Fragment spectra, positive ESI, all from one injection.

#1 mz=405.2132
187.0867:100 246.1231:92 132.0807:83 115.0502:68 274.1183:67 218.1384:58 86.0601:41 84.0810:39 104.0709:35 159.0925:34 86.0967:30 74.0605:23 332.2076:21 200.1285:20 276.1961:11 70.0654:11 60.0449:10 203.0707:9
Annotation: Tentatively CCC(C)C(NC(=O)C(Cc1c[nH]c2ccccc12)NC(=O)C(N)CO)C(=O)O or a related isomer (C20H28N4O5, [M+H]+). Likely class: Carboxylic acids and derivatives. Confidence 0.52. It comes off at 185 s.
Structure candidates for C20H28N4O5 [M+H]+, most likely first: CCC(C)C(NC(=O)C(Cc1c[nH]c2ccccc12)NC(=O)C(N)CO)C(=O)O (9%); CC(C)CC(NC(=O)C(Cc1c[nH]c2ccccc12)NC(=O)C(N)CO)C(=O)O (6%); none of these (85%)
Annotated peaks: m/z 60.0449 C2H6NO+; m/z 70.0654 C4H8N+; m/z 74.0605 C3H8NO+; m/z 84.0810 C5H10N+; m/z 86.0601 C4H8NO+; m/z 86.0967 C5H12N+; m/z 104.0709 C4H10NO2+; m/z 115.0502 C4H7N2O2+; m/z 132.0807 C9H10N+; m/z 159.0925 C10H11N2+; m/z 187.0867 C11H11N2O+; m/z 200.1285 C10H18NO3+; m/z 203.0707 C12H11O3+; m/z 218.1384 C10H20NO4+; m/z 246.1231 C13H16N3O2+; m/z 274.1183 C14H16N3O3+; m/z 276.1961 C17H26NO2+

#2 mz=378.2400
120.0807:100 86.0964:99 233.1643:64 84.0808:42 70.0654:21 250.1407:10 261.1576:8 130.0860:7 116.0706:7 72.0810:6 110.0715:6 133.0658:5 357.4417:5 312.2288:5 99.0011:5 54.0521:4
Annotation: Tentatively Ile-Phe-Val, CCC(C)C(N)C(=O)NC(Cc1ccccc1)C(=O)NC(C(=O)O)C(C)C or a related isomer (C20H31N3O4, [M+H]+). Confidence 0.54. It comes off at 186 s.
Structure candidates for C20H31N3O4 [M+H]+, most likely first: Ile-Phe-Val, CCC(C)C(N)C(=O)NC(Cc1ccccc1)C(=O)NC(C(=O)O)C(C)C (54%); none of these (46%)
Annotated peaks: m/z 70.0654 C4H8N+; m/z 72.0810 C4H10N+; m/z 84.0808 C5H10N+; m/z 86.0964 C5H12N+; m/z 110.0715 C5H8N3+; m/z 116.0706 C5H10NO2+; m/z 120.0807 C8H10N+; m/z 130.0860 C6H12NO2+; m/z 233.1643 C14H21N2O+; m/z 312.2288 C16H30N3O3+ loss of C4H2O

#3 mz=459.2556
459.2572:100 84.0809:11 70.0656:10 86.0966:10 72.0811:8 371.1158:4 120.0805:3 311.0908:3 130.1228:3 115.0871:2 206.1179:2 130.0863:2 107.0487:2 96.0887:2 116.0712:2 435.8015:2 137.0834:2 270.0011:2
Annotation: Ion formula probably C28H32FN4O+. A better scan would help confirm this. Confidence 0.67. It comes off at 186 s.
Structure candidates for C28H31FN4O [M+H]+, most likely first: CCC(c1nc2ccc(C#CC3CN(C4CCC4)C3)cc2n1-c1c(F)cccc1C=O)N(C)C (19%); none of these (81%)
Annotated peaks: m/z 70.0656 C4H8N+; m/z 72.0811 C4H10N+; m/z 84.0809 C5H10N+; m/z 86.0966 C5H12N+; m/z 107.0487 C7H7O+; m/z 115.0871 C5H11N2O+; m/z 120.0805 C8H10N+; m/z 130.1228 C7H16NO+; m/z 459.2572 C28H32FN4O+ (precursor)

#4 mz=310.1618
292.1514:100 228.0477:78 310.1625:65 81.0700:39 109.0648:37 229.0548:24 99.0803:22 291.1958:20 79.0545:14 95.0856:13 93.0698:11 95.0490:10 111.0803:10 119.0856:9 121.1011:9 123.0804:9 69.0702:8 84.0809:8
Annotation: Likely formula C14H25NO5 ([M+Na]+, ion C14H25NNaO5+). Another ion of the same compound would help confirm this. Confidence 0.90. It comes off at 187 s.
Annotated peaks: m/z 69.0702 C5H9+; m/z 79.0545 C6H7+; m/z 81.0700 C6H9+; m/z 84.0809 C5H10N+; m/z 93.0698 C7H9+; m/z 95.0490 C6H7O+; m/z 95.0856 C7H11+; m/z 99.0803 C6H11O+; m/z 109.0648 C7H9O+; m/z 111.0803 C7H11O+; m/z 119.0856 C9H11+; m/z 121.1011 C9H13+; m/z 123.0804 C8H11O+; m/z 292.1514 C14H23NNaO4+ loss of H2O; m/z 310.1625 C14H25NNaO5+ (precursor)

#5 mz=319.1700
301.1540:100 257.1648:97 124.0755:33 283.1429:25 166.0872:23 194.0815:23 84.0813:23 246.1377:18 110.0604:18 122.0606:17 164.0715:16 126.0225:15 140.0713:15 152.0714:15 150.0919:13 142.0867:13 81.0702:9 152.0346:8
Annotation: Fragments with one fitting formula: 142.0867 C7H12NO2+, 124.0755 C7H10NO+, 110.0604 C6H8NO+, 84.0813 C5H10N+, 81.0702 C6H9+. It comes off at 187 s.

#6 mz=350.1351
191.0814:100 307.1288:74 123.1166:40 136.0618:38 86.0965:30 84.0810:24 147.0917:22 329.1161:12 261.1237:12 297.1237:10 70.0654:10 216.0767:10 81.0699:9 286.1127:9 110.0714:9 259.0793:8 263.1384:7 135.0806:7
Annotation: Ion formula probably C16H20N3O6+. A better scan would help confirm this. Confidence 0.89. It comes off at 188 s.
Annotated peaks: m/z 70.0654 C4H8N+; m/z 81.0699 C6H9+; m/z 84.0810 C5H10N+; m/z 86.0965 C5H12N+; m/z 110.0714 C5H8N3+; m/z 123.1166 C9H15+; m/z 135.0806 C9H11O+; m/z 147.0917 C9H11N2+; m/z 191.0814 C10H11N2O2+; m/z 216.0767 C11H10N3O2+; m/z 261.1237 C14H17N2O3+ loss of C2H3NO3; m/z 263.1384 C14H19N2O3+ loss of C2HNO3; m/z 307.1288 C15H19N2O5+ loss of HNCO

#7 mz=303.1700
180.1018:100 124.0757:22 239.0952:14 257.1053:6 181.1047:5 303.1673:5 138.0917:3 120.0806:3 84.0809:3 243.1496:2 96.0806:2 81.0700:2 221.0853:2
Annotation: Ion formula probably C17H23N2O3+. Confidence 0.53. It comes off at 188 s.
Annotated peaks: m/z 124.0757 C7H10NO+; m/z 180.1018 C10H14NO2+; m/z 303.1673 C17H23N2O3+ (precursor)

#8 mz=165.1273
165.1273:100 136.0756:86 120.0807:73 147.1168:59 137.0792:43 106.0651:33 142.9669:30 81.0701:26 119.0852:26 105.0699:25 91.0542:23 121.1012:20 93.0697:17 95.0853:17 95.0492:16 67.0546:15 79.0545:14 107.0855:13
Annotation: Precursor loses H2O to 147.1168, C2H6O to 119.0852. Fragments with one fitting formula: 147.1168 C11H15+, 121.1012 C9H13+, 120.0807 C8H10N+, 119.0852 C9H11+, 107.0855 C8H11+, 106.0651 C7H8N+, 105.0699 C8H9+, 95.0853 C7H11+, 95.0492 C6H7O+, 93.0697 C7H9+, 91.0542 C7H7+, 81.0701 C6H9+, 79.0545 C6H7+, 67.0546 C5H7+. It comes off at 188 s.

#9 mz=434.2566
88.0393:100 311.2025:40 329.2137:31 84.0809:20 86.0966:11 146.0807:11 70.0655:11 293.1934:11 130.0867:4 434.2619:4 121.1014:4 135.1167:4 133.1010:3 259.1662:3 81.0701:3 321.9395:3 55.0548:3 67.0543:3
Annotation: Ranked ion formulas (unconfirmed): C21H40NO6S+ 0.80. Top candidate: [M+H]+ of C21H39NO6S. If C21H40NO6S+: fragment formulas: 329.2137 C18H33O3S+, 311.2025 C18H31O2S+, 293.1934 C18H29OS+, 146.0807 C6H12NO3+, 130.0867 C6H12NO2+, 88.0393 C3H6NO2+, 86.0966 C5H12N+, 84.0809 C5H10N+, 70.0655 C4H8N+. It comes off at 189 s.

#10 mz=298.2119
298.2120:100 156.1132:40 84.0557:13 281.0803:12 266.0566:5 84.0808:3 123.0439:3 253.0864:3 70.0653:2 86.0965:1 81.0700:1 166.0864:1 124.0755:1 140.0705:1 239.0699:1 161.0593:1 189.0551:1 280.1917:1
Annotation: [M+H]+ of C15H27N3O3; best candidate, uncertain: CC(C)=CCCC(C(=O)O)C1CN(CCCCO)C(N)=N1. Confidence 0.53. It comes off at 189 s.
Structure candidates for C15H27N3O3 [M+H]+, most likely first: CC(C)=CCCC(C(=O)O)C1CN(CCCCO)C(N)=N1 (53%); none of these (47%)
Annotated peaks: m/z 70.0653 C4H8N+; m/z 84.0557 C3H6N3+; m/z 84.0808 C5H10N+; m/z 123.0439 C7H7O2+; m/z 156.1132 C7H14N3O+; m/z 298.2120 C15H28N3O3+ (precursor)

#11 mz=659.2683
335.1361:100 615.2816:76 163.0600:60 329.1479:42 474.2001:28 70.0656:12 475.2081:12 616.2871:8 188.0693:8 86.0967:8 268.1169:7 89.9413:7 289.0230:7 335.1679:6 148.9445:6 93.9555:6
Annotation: Ion formula probably C33H40N4NaO9+. Confidence 0.74. It comes off at 189 s.
Annotated peaks: m/z 70.0656 C4H8N+; m/z 86.0967 C5H12N+; m/z 163.0600 C6H11O5+; m/z 268.1169 C13H18NO5+; m/z 329.1479 C16H22N2NaO4+; m/z 474.2001 C25H29N3NaO5+

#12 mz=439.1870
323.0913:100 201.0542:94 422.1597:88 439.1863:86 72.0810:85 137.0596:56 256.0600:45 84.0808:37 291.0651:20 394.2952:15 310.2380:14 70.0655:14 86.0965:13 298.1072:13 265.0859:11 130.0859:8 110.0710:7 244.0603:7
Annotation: Likely formula C24H26N2O6 ([M+H]+, ion C24H27N2O6+). Confidence 0.83. It comes off at 190 s.
Annotated peaks: m/z 70.0655 C4H8N+; m/z 72.0810 C4H10N+; m/z 84.0808 C5H10N+; m/z 86.0965 C5H12N+; m/z 130.0859 C6H12NO2+; m/z 137.0596 C8H9O2+; m/z 201.0542 C12H9O3+; m/z 244.0603 C13H10NO4+; m/z 256.0600 C14H10NO4+; m/z 265.0859 C17H13O3+; m/z 291.0651 C18H11O4+; m/z 298.1072 C17H16NO4+; m/z 323.0913 C19H15O5+; m/z 422.1597 C24H24NO6+ loss of NH3; m/z 439.1863 C24H27N2O6+ (precursor)

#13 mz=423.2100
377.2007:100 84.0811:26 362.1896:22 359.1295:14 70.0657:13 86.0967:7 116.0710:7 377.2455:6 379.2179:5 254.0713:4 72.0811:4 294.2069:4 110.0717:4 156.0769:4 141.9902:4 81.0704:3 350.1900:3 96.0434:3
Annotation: Fragments with one fitting formula: 116.0710 C5H10NO2+, 86.0967 C5H12N+, 84.0811 C5H10N+, 70.0657 C4H8N+. It comes off at 190 s.

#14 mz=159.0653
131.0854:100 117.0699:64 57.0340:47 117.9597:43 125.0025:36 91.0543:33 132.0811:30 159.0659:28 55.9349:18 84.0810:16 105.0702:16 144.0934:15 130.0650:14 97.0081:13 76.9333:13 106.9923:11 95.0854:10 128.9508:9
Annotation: Fragments with one fitting formula: 105.0702 C8H9+, 91.0543 C7H7+, 57.0340 C3H5O+. It comes off at 190 s.

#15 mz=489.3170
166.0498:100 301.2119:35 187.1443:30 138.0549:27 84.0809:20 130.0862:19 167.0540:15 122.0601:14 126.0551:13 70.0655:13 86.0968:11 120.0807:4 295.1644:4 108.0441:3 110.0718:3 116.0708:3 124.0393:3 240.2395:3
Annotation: Fragments with one fitting formula: 138.0549 C7H8NO2+, 130.0862 C6H12NO2+, 126.0551 C6H8NO2+, 122.0601 C7H8NO+, 86.0968 C5H12N+, 84.0809 C5H10N+, 70.0655 C4H8N+. It comes off at 191 s.

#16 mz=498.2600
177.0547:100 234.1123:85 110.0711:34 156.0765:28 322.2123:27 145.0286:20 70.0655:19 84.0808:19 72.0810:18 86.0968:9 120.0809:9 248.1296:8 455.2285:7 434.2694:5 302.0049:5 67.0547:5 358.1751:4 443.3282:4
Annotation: Fragments with one fitting formula: 156.0765 C6H10N3O2+, 120.0809 C8H10N+, 110.0711 C5H8N3+, 86.0968 C5H12N+, 84.0808 C5H10N+, 72.0810 C4H10N+, 70.0655 C4H8N+. Ranked ion formulas (unconfirmed): C27H36N3O6+ 0.11. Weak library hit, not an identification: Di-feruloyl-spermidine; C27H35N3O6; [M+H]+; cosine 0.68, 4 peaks. It comes off at 191 s.

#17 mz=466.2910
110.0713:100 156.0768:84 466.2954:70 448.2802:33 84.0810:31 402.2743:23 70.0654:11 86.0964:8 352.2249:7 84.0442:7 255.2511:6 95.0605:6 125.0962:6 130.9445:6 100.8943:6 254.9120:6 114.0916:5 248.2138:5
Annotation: Precursor loses H2O to 448.2802, CH2O2 + H2O to 402.2743. Ranked ion formulas (unconfirmed): C24H40N3O6+ 0.86. Top candidate: [M+H]+ of C24H39N3O6. If C24H40N3O6+: assigned ions: 448.2802 C24H38N3O5+, 402.2743 C23H36N3O3+, 156.0768 C6H10N3O2+, 125.0962 C8H13O+, 114.0916 C6H12NO+, 110.0713 C5H8N3+, 95.0605 C5H7N2+, 86.0964 C5H12N+, 84.0810 C5H10N+, 84.0442 C4H6NO+, 70.0654 C4H8N+. It comes off at 191 s.

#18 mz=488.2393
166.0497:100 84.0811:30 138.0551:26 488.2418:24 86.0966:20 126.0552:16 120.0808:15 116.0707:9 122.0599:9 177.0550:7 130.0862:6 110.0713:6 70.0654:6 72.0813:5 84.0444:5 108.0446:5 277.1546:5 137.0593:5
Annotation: Fragments with one fitting formula: 138.0551 C7H8NO2+, 130.0862 C6H12NO2+, 126.0552 C6H8NO2+, 122.0599 C7H8NO+, 120.0808 C8H10N+, 116.0707 C5H10NO2+, 110.0713 C5H8N3+, 108.0446 C6H6NO+, 86.0966 C5H12N+, 84.0811 C5H10N+, 84.0444 C4H6NO+, 72.0813 C4H10N+, 70.0654 C4H8N+. It comes off at 192 s.

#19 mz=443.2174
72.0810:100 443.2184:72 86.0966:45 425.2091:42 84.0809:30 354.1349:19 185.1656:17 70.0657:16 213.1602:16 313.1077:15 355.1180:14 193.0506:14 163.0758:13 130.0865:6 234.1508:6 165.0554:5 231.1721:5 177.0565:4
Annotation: Ion formula probably C24H31N2O6+. Confidence 0.66. It comes off at 192 s.
Annotated peaks: m/z 70.0657 C4H8N+; m/z 72.0810 C4H10N+; m/z 84.0809 C5H10N+; m/z 86.0966 C5H12N+; m/z 130.0865 C6H12NO2+; m/z 163.0758 C10H11O2+; m/z 165.0554 C9H9O3+; m/z 185.1656 C10H21N2O+; m/z 213.1602 C11H21N2O2+; m/z 313.1077 C18H17O5+; m/z 354.1349 C20H20NO5+ loss of C4H11NO; m/z 355.1180 C20H19O6+ loss of C4H12N2; m/z 443.2184 C24H31N2O6+ (precursor)

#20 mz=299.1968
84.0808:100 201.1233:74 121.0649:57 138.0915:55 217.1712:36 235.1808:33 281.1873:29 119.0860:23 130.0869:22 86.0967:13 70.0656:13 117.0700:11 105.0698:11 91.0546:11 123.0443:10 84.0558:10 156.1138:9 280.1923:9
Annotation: Ion formula probably C15H27N2O4+. Confidence 0.71. It comes off at 192 s.
Annotated peaks: m/z 70.0656 C4H8N+; m/z 84.0808 C5H10N+; m/z 86.0967 C5H12N+; m/z 91.0546 C7H7+; m/z 105.0698 C8H9+; m/z 117.0700 C9H9+; m/z 119.0860 C9H11+; m/z 121.0649 C8H9O+; m/z 123.0443 C7H7O2+; m/z 130.0869 C6H12NO2+; m/z 138.0915 C8H12NO+; m/z 201.1233 C9H17N2O3+ loss of C6H10O; m/z 235.1808 C14H23N2O+ loss of CH2O2 + H2O

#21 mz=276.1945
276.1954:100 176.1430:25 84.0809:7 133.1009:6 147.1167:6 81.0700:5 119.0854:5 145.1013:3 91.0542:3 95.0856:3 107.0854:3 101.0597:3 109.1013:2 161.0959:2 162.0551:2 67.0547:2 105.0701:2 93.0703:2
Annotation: Likely formula C17H25NO2 ([M+H]+, ion C17H26NO2+). A better scan would help confirm this. Confidence 0.79. It comes off at 192 s.
Structure candidates for C17H25NO2 [M+H]+, most likely first: tert-butyl 2-benzylpiperidine-1-carboxylate, CC(C)(C)OC(=O)N1CCCCC1Cc1ccccc1 (10%); tert-butyl 5-butyl-1,3-dihydroisoindole-2-carboxylate, CCCCc1ccc2c(c1)CN(C(=O)OC(C)(C)C)C2 (5%); none of these (85%)
Annotated peaks: m/z 67.0547 C5H7+; m/z 81.0700 C6H9+; m/z 84.0809 C5H10N+; m/z 91.0542 C7H7+; m/z 93.0703 C7H9+; m/z 95.0856 C7H11+; m/z 101.0597 C5H9O2+; m/z 105.0701 C8H9+; m/z 107.0854 C8H11+; m/z 109.1013 C8H13+; m/z 119.0854 C9H11+; m/z 133.1009 C10H13+; m/z 145.1013 C11H13+; m/z 147.1167 C11H15+; m/z 161.0959 C11H13O+; m/z 162.0551 C9H8NO2+; m/z 176.1430 C12H18N+; m/z 276.1954 C17H26NO2+ (precursor)

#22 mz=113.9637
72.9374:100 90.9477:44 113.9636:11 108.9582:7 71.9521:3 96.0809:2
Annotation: Reads as iron adduct ion (FeC2H4NO+). Confidence 0.97. It comes off at 193 s.

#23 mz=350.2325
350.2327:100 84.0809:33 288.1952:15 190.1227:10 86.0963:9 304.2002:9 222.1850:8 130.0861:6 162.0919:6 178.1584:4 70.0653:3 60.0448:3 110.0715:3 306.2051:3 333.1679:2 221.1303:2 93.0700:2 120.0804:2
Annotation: Ion formula probably C20H32NO4+. Confidence 0.82. It comes off at 193 s.
Annotated peaks: m/z 60.0448 C2H6NO+; m/z 70.0653 C4H8N+; m/z 84.0809 C5H10N+; m/z 86.0963 C5H12N+; m/z 93.0700 C7H9+; m/z 120.0804 C8H10N+; m/z 130.0861 C6H12NO2+; m/z 162.0919 C10H12NO+; m/z 178.1584 C12H20N+; m/z 190.1227 C12H16NO+; m/z 222.1850 C14H24NO+; m/z 288.1952 C18H26NO2+ loss of C2H6O2; m/z 350.2327 C20H32NO4+ (precursor)

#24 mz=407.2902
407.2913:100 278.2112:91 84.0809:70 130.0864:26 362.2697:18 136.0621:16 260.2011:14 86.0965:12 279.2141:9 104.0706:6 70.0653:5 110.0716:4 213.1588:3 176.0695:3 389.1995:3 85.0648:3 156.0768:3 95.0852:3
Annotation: Precursor loses CH3NO to 362.2697. Ranked ion formulas (unconfirmed): C23H39N2O4+ 0.73. Top candidate: [M+H]+ of C23H38N2O4. If C23H39N2O4+: fragments: 362.2697 C22H36NO3+, 278.2112 C17H28NO2+, 260.2011 C17H26NO+, 130.0864 C6H12NO2+, 104.0706 C4H10NO2+, 86.0965 C5H12N+, 84.0809 C5H10N+, 70.0653 C4H8N+. It comes off at 193 s.

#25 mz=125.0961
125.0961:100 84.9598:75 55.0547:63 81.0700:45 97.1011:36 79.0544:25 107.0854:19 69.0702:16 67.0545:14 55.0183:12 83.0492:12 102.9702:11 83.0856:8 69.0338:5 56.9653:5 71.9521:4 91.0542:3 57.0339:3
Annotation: Likely formula C8H12O ([M+H]+, ion C8H13O+). Confidence 0.79. It comes off at 194 s.
Annotated peaks: m/z 55.0183 C3H3O+ loss of C5H10; m/z 55.0547 C4H7+ loss of C4H6O; m/z 57.0339 C3H5O+ loss of C5H8; m/z 67.0545 C5H7+ loss of C3H6O; m/z 69.0338 C4H5O+ loss of C4H8; m/z 69.0702 C5H9+ loss of C3H4O; m/z 79.0544 C6H7+ loss of C2H6O; m/z 81.0700 C6H9+ loss of C2H4O; m/z 83.0492 C5H7O+ loss of C3H6; m/z 83.0856 C6H11+ loss of C2H2O; m/z 91.0542 C7H7+ loss of CH6O; m/z 97.1011 C7H13+ loss of CO; m/z 107.0854 C8H11+ loss of H2O; m/z 125.0961 C8H13O+ (precursor)

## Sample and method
Organism or sample type: Mus musculus
Instrument: Q Exactive
Study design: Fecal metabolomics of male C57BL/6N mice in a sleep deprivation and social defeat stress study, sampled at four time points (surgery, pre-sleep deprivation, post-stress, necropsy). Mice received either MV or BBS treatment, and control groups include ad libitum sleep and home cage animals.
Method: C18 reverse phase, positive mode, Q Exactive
Strain: C57BL/6N
Extract: methanol-water (1:1)
Latitude and longitude as deposited: 42.06 N, 87.67 W
Sleep: ad libitum
Material: stool
Time: post stress
Treatment: BBS (control)
Study: ONR Primary - Stool
Keywords: sleep, GNPS, ONR, Stool, Metabolomics
